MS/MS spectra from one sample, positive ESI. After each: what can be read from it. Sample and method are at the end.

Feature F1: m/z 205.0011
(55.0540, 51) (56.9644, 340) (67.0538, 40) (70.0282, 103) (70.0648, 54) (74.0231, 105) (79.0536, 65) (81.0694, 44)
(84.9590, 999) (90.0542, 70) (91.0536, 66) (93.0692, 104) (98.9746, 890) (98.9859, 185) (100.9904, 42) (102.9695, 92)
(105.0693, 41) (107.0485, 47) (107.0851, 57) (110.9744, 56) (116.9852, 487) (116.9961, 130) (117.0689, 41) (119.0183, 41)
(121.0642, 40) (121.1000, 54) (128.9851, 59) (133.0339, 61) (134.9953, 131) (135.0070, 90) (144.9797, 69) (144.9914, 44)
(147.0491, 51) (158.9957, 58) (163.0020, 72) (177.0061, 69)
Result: Probably not a sample metabolite as such: calcium adduct ion, CaC5H9O6+. Eluted at 81 s.

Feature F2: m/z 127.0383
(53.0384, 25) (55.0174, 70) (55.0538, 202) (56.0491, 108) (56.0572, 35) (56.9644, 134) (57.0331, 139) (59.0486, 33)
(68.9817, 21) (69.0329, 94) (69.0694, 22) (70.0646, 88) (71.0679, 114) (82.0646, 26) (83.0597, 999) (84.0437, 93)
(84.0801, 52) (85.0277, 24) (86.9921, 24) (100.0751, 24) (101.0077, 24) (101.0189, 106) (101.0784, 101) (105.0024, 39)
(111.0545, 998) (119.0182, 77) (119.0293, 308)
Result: Ion formula C6H7O3+; adduct and structure open. A better scan would help confirm this. Much of the strong signal is not assigned to this ion. Eluted at 81 s.

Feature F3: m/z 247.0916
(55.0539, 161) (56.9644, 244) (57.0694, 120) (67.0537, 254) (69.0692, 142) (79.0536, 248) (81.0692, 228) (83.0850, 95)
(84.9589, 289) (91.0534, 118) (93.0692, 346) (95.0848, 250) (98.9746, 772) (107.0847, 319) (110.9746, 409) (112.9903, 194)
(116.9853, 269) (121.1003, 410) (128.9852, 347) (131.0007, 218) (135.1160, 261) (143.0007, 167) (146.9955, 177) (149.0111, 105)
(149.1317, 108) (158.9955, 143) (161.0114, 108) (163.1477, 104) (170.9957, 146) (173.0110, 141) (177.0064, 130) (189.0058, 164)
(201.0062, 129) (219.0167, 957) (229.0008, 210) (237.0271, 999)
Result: Tentative composition C9H15N2O6+. A better scan would help confirm this. Much of the strong signal is not assigned to this ion. Eluted at 86 s.

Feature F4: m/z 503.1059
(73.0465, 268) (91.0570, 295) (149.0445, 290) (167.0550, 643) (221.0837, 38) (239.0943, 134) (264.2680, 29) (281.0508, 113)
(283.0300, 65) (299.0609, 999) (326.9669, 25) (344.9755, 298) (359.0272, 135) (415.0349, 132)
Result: Small ions: 167.0550 C6H7N4O2+, 149.0445 C6H5N4O+. Eluted at 82 s.

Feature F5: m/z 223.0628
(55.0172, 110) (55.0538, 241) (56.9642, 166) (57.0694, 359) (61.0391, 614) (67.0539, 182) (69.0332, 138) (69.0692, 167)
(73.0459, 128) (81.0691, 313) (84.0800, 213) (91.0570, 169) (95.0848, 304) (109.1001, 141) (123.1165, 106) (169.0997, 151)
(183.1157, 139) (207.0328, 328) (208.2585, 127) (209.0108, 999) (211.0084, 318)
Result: Small ions: 95.0848 C7H11+, 84.0800 C5H10N+, 81.0691 C6H9+, 69.0692 C5H9+, 69.0332 C4H5O+, 67.0539 C5H7+, 57.0694 C4H9+, 55.0538 C4H7+, 55.0172 C3H3O+. Eluted at 81 s.

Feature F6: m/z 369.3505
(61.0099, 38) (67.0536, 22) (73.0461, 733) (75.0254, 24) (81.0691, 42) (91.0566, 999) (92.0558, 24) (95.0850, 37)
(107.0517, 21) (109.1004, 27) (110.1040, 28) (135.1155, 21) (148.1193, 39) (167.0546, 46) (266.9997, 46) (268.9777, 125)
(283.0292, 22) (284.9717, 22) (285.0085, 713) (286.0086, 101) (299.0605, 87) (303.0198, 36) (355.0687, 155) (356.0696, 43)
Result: Reads as siloxane background ion. Eluted at 86 s.

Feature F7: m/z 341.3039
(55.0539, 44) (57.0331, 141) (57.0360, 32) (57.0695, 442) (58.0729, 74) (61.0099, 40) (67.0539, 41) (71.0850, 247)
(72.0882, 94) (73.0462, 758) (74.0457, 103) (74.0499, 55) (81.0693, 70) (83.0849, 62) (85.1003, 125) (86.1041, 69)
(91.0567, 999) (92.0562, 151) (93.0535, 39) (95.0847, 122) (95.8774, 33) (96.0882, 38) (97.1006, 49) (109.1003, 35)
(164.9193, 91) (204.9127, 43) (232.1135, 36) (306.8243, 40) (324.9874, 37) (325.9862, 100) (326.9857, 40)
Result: Ion formula C21H41O3+; adduct and structure open. A better scan would help confirm this. Much of the strong signal is not assigned to this ion. Eluted at 82 s.

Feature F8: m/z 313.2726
(54.9398, 43) (55.0539, 105) [C4H7+] (57.0331, 312) [C3H5O+] (57.0695, 999) [C4H9+] (58.0728, 281) (67.0540, 100) [C5H7+] (69.0694, 175) [C5H9+] (71.0850, 509) [C5H11+]
(72.0883, 207) (81.0694, 172) [C6H9+] (83.0849, 131) [C6H11+] (84.0884, 50) (85.1004, 255) [C6H13+] (86.1039, 91) (95.0847, 204) [C7H11+] (96.0881, 121)
(105.0551, 34) (109.1002, 141) [C8H13+] (110.1040, 45) (122.0412, 44) (142.0482, 46) (258.2490, 49) (296.0750, 86) (300.0616, 55)
Result: Probably MG 16:0, C19H38O4, as [M+H-H2O]+. Eluted at 80 s.

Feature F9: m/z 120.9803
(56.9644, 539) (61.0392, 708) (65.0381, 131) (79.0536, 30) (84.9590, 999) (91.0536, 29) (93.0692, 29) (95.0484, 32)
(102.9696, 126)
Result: Probably not a sample metabolite as such: calcium adduct ion, CaCH5O4+. Eluted at 83 s.

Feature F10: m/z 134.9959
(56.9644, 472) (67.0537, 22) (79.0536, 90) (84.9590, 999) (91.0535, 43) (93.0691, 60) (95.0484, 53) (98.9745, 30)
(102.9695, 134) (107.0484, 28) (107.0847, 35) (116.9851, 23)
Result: Probably not a sample metabolite as such: calcium adduct ion, CaC2H7O4+. Eluted at 85 s.

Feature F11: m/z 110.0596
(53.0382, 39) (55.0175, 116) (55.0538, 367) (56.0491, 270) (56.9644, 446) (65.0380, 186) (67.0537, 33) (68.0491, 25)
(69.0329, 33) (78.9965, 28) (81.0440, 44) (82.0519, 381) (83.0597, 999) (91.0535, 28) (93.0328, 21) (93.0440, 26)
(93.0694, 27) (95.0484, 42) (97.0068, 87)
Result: Ion formula C6H8NO+; adduct and structure open. A better scan would help confirm this. Much of the strong signal is not assigned to this ion. Eluted at 83 s.

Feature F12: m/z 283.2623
(55.0539, 390) [C4H7+] (57.0695, 558) [C4H9+] (67.0538, 155) [C5H7+] (69.0693, 352) [C5H9+] (71.0850, 225) [C5H11+] (73.0462, 108) (81.0692, 201) [C6H9+] (83.0848, 283) [C6H11+]
(85.1008, 166) [C6H13+] (91.0568, 129) (93.0693, 147) [C7H9+] (95.0848, 283) [C7H11+] (97.0644, 103) [C6H9O+] (97.1005, 192) [C7H13+] (98.9746, 313) (107.0847, 140) [C8H11+]
(109.1005, 140) [C8H13+] (110.9752, 76) (116.9852, 127) (121.1005, 162) [C9H13+] (134.0962, 179) (135.0990, 106) (135.1166, 80) [C10H15+] (144.9805, 122)
(158.9958, 165) (176.9689, 83) (219.0167, 176) (237.0280, 146) (266.9982, 275) (268.9778, 999) (269.9768, 92) (283.2621, 354) [C18H35O2+ precursor]
Result: Ion formula C18H35O2+; adduct and structure open. Eluted at 84 s.

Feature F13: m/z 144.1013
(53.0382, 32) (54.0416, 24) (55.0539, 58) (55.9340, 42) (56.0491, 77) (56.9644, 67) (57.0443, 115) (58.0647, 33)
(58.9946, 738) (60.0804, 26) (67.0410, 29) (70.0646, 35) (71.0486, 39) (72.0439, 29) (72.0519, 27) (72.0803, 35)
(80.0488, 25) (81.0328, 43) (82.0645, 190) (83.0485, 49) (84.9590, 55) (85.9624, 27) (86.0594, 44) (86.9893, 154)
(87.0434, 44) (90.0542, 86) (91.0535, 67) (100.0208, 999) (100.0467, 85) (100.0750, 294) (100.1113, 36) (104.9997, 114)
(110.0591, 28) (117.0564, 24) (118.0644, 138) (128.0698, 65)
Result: Ion formula C7H14NO2+; adduct and structure open. A better scan would help confirm this. Much of the strong signal is not assigned to this ion. Eluted at 82 s.

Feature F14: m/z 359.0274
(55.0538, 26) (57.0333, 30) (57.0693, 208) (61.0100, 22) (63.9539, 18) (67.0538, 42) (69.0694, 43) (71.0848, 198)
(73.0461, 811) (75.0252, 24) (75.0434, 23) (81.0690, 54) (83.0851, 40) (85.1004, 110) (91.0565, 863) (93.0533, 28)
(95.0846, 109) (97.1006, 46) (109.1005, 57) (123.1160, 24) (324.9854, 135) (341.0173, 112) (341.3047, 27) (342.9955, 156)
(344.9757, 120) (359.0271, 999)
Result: Small ions: 109.1005 C8H13+, 97.1006 C7H13+, 95.0846 C7H11+, 85.1004 C6H13+, 81.0690 C6H9+, 71.0848 C5H11+, 57.0693 C4H9+. Eluted at 84 s.

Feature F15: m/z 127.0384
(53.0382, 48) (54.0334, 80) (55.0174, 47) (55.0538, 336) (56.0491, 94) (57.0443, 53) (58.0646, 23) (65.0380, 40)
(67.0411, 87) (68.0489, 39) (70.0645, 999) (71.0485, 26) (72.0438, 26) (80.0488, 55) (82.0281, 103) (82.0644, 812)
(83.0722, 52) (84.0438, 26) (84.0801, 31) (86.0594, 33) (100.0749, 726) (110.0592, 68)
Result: Small ions: 82.0281 C4H4NO+, 57.0443 C2H5N2+, 55.0538 C4H7+, 54.0334 C3H4N+. Eluted at 86 s.

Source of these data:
Sample origin: Homo sapiens
Mass spectrometer: Orbitrap Fusion Lumos
Study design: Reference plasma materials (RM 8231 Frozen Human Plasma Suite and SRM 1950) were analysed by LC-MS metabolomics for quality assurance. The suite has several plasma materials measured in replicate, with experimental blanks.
Method: C18 HSS T3, positive mode
Material: plasma (NIST RM 8231 suite)
Extract: cold ethanol protein precipitation
Group: suite 2 material C
Data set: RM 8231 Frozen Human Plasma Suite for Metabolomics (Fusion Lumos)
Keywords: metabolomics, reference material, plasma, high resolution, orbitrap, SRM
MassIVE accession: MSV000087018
